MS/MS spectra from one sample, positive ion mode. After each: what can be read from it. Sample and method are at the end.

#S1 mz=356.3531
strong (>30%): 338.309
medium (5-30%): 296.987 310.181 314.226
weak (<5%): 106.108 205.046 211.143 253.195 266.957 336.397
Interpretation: Tentative composition C22H46NO2+. Much of the strong signal is not assigned to this ion. It comes off at 13.4 min.

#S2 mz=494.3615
strong (>30%): 322.347 [C22H44N+] 340.358 [C22H46NO+]
medium (5-30%): 155.012 420.323 [C22H47NO4P+ (C3H6O2 lost)] 476.350 [C25H51NO5P+ (H2O lost)] 494.360 [C25H53NO6P+ precursor]
weak (<5%): 90.994 105.017 181.194 210.771 217.263 243.210 401.955 474.115
Interpretation: Probably LPE O-20:1, C25H52NO6P, as [M+H]+. It comes off at 12.6 min.

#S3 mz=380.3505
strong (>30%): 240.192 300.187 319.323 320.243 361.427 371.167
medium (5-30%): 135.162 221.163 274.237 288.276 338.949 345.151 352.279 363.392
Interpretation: Tentative composition C22H47NNaO2+. Another ion of the same compound would help confirm this. Much of the strong signal is not assigned to this ion. It comes off at 12.3 min.

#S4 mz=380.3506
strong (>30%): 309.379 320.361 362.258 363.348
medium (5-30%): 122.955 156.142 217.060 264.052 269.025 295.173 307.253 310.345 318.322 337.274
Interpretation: Composition C22H47NNaO2+; not identified further. Another ion of the same compound would help confirm this. Much of the strong signal is not assigned to this ion. It comes off at 12.8 min.

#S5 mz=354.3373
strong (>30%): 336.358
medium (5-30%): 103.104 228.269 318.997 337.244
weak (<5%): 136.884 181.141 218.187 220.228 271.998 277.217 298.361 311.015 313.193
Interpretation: Tentative composition C22H44NO2+. Much of the strong signal is not assigned to this ion. It comes off at 12.9 min.

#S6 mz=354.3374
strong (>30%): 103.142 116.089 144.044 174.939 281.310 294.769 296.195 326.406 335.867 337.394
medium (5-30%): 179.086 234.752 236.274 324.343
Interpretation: Tentative composition C22H44NO2+. This scan alone may not settle the call. Much of the strong signal is not assigned to this ion. It comes off at 12.5 min.

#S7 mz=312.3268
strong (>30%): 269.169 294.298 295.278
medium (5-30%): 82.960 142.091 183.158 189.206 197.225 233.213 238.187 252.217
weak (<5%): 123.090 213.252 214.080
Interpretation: Tentative composition C20H42NO+. This scan alone may not settle the call. Much of the strong signal is not assigned to this ion. It comes off at 13.4 min.

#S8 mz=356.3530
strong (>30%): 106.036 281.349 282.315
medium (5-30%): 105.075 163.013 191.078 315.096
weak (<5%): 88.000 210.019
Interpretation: Likely formula C22H45NO2 ([M+H]+, ion C22H46NO2+). It comes off at 12.6 min.

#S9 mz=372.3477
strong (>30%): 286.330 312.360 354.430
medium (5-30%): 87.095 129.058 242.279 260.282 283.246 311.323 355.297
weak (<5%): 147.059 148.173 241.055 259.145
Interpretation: Tentative composition C22H46NO3+. It comes off at 12.6 min.

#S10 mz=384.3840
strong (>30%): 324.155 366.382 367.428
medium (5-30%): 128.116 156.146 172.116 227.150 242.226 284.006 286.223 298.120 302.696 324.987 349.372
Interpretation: Tentative composition C24H50NO2+. Much of the strong signal is not assigned to this ion. It comes off at 12.3 min.

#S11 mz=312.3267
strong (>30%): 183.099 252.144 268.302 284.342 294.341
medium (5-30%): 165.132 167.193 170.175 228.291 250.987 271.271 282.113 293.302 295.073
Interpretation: Tentative composition C20H42NO+. This scan alone may not settle the call. Much of the strong signal is not assigned to this ion. It comes off at 12.8 min.

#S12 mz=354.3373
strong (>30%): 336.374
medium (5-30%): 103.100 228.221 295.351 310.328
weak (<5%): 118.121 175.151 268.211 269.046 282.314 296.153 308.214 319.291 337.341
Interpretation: Tentative composition C22H44NO2+. This scan alone may not settle the call. Much of the strong signal is not assigned to this ion. It comes off at 12.7 min.

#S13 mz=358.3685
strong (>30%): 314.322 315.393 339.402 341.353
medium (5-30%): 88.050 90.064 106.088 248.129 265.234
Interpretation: Tentative composition C22H48NO2+. It comes off at 12.4 min.

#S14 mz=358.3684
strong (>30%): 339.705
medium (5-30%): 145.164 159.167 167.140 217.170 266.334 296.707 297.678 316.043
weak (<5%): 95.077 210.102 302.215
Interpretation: Tentative composition C22H48NO2+. Much of the strong signal is not assigned to this ion. It comes off at 13.0 min.

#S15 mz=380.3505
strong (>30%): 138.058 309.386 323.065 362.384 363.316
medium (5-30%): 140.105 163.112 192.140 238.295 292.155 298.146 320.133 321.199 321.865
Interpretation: Tentative composition C22H47NNaO2+. Another ion of the same compound would help confirm this. Much of the strong signal is not assigned to this ion. It comes off at 12.5 min.

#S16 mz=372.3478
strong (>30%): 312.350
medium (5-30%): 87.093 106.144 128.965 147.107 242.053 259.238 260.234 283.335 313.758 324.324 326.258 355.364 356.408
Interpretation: Tentative composition C22H46NO3+. It comes off at 12.8 min.

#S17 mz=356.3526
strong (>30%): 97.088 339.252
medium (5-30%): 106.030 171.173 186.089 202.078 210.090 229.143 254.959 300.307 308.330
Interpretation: Composition C22H46NO2+; not identified further. It comes off at 13.2 min.

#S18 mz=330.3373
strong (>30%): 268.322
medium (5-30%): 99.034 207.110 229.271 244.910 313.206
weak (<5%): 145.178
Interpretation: Tentative composition C20H44NO2+. It comes off at 12.4 min.

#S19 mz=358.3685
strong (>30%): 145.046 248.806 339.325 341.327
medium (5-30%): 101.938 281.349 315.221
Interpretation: Tentative composition C22H48NO2+. Much of the strong signal is not assigned to this ion. It comes off at 12.8 min.

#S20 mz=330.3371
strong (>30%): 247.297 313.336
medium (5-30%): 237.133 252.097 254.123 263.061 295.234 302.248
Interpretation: Tentative composition C20H44NO2+. It comes off at 13.1 min.

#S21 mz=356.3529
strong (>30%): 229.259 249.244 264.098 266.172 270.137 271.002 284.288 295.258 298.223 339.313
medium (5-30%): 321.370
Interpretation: Composition C22H46NO2+; not identified further. It comes off at 12.9 min.

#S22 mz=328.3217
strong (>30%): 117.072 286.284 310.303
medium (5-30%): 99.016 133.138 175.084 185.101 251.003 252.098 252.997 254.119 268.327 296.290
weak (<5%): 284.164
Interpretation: Composition C20H42NO2+; not identified further. Much of the strong signal is not assigned to this ion. It comes off at 12.7 min.

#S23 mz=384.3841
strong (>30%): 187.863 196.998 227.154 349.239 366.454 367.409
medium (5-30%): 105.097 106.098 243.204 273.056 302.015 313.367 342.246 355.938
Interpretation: Tentative composition C24H50NO2+. Much of the strong signal is not assigned to this ion. It comes off at 12.9 min.

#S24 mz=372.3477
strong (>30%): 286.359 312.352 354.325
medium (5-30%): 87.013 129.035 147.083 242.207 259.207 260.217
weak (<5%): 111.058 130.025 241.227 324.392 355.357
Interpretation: Tentative composition C22H46NO3+. Much of the strong signal is not assigned to this ion. It comes off at 12.3 min.

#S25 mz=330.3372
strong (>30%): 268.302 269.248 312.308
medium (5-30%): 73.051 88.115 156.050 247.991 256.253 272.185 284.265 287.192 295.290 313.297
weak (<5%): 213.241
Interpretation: Composition C20H44NO2+; not identified further. Much of the strong signal is not assigned to this ion. It comes off at 12.9 min.

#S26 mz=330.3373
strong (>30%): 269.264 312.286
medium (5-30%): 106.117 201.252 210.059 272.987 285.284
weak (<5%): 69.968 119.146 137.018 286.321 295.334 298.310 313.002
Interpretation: Tentative composition C20H44NO2+. Much of the strong signal is not assigned to this ion. It comes off at 13.4 min.

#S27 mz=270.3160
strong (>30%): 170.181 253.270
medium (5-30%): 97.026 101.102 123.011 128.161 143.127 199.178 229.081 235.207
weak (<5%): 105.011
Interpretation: Tentative composition C18H40N+. Much of the strong signal is not assigned to this ion. It comes off at 12.6 min.

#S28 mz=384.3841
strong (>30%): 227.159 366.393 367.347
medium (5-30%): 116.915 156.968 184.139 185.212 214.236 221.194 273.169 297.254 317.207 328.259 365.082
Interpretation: Tentative composition C24H50NO2+. Much of the strong signal is not assigned to this ion. It comes off at 12.7 min.

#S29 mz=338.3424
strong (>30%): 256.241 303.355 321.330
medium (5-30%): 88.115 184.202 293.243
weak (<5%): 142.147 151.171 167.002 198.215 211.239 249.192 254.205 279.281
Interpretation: Tentative composition C22H44NO+. This scan alone may not settle the call. Much of the strong signal is not assigned to this ion. It comes off at 12.6 min.

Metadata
Organism: Homo sapiens
Mass spectrometer: LTQ Orbitrap Velos
Time: 48 h
Strain: HEK293T
Treatment: viral protein orf10 plasmid
Material: cells
Data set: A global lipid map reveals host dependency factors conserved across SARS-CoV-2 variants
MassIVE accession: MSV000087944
